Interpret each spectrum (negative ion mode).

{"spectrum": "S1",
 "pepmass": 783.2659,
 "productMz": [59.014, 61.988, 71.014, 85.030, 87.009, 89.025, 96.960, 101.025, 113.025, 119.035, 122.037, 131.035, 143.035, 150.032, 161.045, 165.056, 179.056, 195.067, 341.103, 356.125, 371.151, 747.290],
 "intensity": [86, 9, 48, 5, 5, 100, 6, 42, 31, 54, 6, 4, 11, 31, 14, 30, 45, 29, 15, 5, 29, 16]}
Mass differences fit HCl to 747.290. Fragments with one fitting formula: 113.025 C5H5O3-, 101.025 C4H5O3-, 89.025 C3H5O3-, 85.030 C4H5O2-, 71.014 C3H3O2-, 59.014 C2H3O2-. Possible markers: 113.025 (hexuronic acid or hexose fragment), 89.025 (lactate). No formula scored well. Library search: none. Collision energy 27.5.

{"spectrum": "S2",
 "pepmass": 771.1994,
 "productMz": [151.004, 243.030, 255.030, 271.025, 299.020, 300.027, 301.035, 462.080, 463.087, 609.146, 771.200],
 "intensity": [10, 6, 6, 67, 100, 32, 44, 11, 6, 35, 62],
 "label": ["", "C13H7O5-", "", "", "", "C15H8O7-•", "C15H9O7-", "C21H18O12-•", "C21H19O12-", "C27H29O16-", "precursor"]}
[M-H]- of C33H40O21; a weak lead is Quercetin 3-galactoside-7-neohesperidoside, CC1OC(OC2C(Oc3cc(O)c4c(=O)c(OC5OC(CO)C(O)C(O)C5O)c(-c5ccc(O)c(O)c5)oc4c3)OC(CO)C(O)C2O)C(O)C(O)C1O or something close to it. Collision energy 27.5.
Candidates for C33H40O21 [M-H]-, with the chance of each: 0.20 CC1OC(Oc2c(-c3ccc(O)c(O)c3)oc3cc(OC4OC(CO)C(O)C(O)C4O)cc(O)c3c2=O)C(OC2OC(CO)C(O)C(O)C2O)C(O)C1O; 0.15 CC1OC(OC2C(Oc3c(-c4ccc(O)c(O)c4)oc4cc(OC5OC(CO)C(O)C(O)C5O)cc(O)c4c3=O)OC(CO)C(O)C2O)C(O)C(O)C1O; 0.13 Quercetin 3-galactoside-7-neohesperidoside, CC1OC(OC2C(Oc3cc(O)c4c(=O)c(OC5OC(CO)C(O)C(O)C5O)c(-c5ccc(O)c(O)c5)oc4c3)OC(CO)C(O)C2O)C(O)C(O)C1O; 0.12 quercetin 3-rutinoside-7-galactoside, CC1OC(OCC2OC(Oc3c(-c4ccc(O)c(O)c4)oc4cc(OC5OC(CO)C(O)C(O)C5O)cc(O)c4c3=O)C(O)C(O)C2O)C(O)C(O)C1O; 0.40 not listed

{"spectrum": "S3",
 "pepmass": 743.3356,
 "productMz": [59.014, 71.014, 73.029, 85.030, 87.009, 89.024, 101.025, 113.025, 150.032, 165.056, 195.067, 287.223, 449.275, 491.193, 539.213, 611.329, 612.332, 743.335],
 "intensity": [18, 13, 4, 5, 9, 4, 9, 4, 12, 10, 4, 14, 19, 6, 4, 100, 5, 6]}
Fragments with one fitting formula: 101.025 C4H5O3-, 87.009 C3H3O3-, 85.030 C4H5O2-, 71.014 C3H3O2-, 59.014 C2H3O2-. No formula scored well. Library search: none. Collision energy 27.5.

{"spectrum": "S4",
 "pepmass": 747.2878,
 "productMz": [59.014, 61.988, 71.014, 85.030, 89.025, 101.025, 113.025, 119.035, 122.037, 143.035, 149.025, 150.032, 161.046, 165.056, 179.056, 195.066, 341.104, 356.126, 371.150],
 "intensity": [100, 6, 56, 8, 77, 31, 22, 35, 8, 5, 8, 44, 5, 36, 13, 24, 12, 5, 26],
 "label": ["C2H3O2-", "", "C3H3O2-", "C4H5O2-", "C3H5O3-", "C4H5O3-", "C5H5O3-", "C4H7O4-", "", "C6H7O4-", "C8H5O3-", "C8H6O3-•", "C6H9O5-", "C9H9O3-", "C6H11O6-", "C10H11O4-", "C19H17O6-", "", "C21H23O6-"]}
Best ion formula, uncertain: C37H47O16-. Collision energy 27.5.

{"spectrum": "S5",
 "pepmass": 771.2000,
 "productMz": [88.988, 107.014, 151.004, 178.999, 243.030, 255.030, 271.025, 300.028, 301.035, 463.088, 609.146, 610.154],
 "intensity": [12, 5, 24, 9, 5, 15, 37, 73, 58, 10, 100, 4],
 "label": ["C2HO4-", "", "", "", "C13H7O5-", "", "", "C15H8O7-•", "C15H9O7-", "C21H19O12-", "C27H29O16-", ""]}
[M-H]- of C33H40O21; a weak lead is CC1OC(OCC2OC(Oc3c(-c4ccc(O)c(O)c4)oc4cc(O)cc(O)c4c3=O)C(O)C(O)C2OC2OC(CO)C(O)C(O)C2O)C(O)C(O)C1O or something close to it. Likely class: Flavonoids. Collision energy 27.5.

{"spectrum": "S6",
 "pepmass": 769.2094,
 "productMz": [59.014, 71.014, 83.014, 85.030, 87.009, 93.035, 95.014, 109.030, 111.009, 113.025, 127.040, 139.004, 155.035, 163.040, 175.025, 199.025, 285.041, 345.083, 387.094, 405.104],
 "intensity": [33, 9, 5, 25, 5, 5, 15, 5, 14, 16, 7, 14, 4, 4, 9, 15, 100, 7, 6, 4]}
Fragments with one fitting formula: 127.040 C6H7O3-, 113.025 C5H5O3-, 111.009 C5H3O3-, 109.030 C6H5O2-, 95.014 C5H3O2-, 93.035 C6H5O-, 85.030 C4H5O2-, 71.014 C3H3O2-, 59.014 C2H3O2-. Possible markers: 113.025 (hexuronic acid or hexose fragment). No formula scored well. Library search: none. Collision energy 27.5.

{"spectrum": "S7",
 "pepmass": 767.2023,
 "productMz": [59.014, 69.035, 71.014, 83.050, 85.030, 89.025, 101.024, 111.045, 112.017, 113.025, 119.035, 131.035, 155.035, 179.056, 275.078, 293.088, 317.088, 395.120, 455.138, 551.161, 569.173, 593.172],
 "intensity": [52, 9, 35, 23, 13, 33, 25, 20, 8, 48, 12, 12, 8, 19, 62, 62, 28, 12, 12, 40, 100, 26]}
Fragments with one fitting formula: 131.035 C5H7O4-, 119.035 C4H7O4-, 113.025 C5H5O3-, 111.045 C6H7O2-, 101.024 C4H5O3-, 89.025 C3H5O3-, 85.030 C4H5O2-, 83.050 C5H7O-, 71.014 C3H3O2-, 69.035 C4H5O-, 59.014 C2H3O2-. Possible markers: 113.025 (hexuronic acid or hexose fragment), 89.025 (lactate). No formula scored well. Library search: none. Collision energy 27.5.

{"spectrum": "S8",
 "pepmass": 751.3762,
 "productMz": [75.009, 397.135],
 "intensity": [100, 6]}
Ranked ion formulas (unconfirmed): C35H59O17-, score 0.88. Under C35H59O17-: peaks explained: 397.135 C15H25O12-, 75.009 C2H3O3-. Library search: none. Collision energy 27.5.

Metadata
Source given for the study: Clematis chinensis
Instrument: Q Exactive
Project: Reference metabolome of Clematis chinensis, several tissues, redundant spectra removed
